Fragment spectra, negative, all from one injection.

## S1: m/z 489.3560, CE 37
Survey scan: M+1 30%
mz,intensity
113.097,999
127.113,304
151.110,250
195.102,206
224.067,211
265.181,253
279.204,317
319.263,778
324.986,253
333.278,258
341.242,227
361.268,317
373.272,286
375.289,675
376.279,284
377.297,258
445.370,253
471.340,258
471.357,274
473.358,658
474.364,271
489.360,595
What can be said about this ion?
By mass alone: 113.097 C7H13O-. No formula scored well. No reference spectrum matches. Retention time: 9.8 min.

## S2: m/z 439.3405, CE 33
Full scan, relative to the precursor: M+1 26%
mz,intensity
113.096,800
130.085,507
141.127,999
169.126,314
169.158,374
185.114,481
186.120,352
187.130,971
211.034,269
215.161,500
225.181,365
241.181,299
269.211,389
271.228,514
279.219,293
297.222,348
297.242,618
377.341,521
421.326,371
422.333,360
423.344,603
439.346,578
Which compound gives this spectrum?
By mass alone: 113.096 C7H13O-. No formula scored well. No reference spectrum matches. Retention time: 9.8 min.

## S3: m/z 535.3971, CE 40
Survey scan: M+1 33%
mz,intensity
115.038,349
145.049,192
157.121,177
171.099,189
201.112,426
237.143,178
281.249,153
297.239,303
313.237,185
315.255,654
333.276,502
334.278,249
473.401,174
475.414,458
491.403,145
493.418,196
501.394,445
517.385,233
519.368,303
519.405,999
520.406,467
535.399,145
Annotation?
Ion formula probably C32H55O6-. Another ion of the same compound would help confirm this. Retention time: 9.9 min.

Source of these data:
Organism: Homo sapiens
Mass spectrometer: Agilent 6550 QTOF
Material: follicular fluid
Method: RPLC negative mode
Sample: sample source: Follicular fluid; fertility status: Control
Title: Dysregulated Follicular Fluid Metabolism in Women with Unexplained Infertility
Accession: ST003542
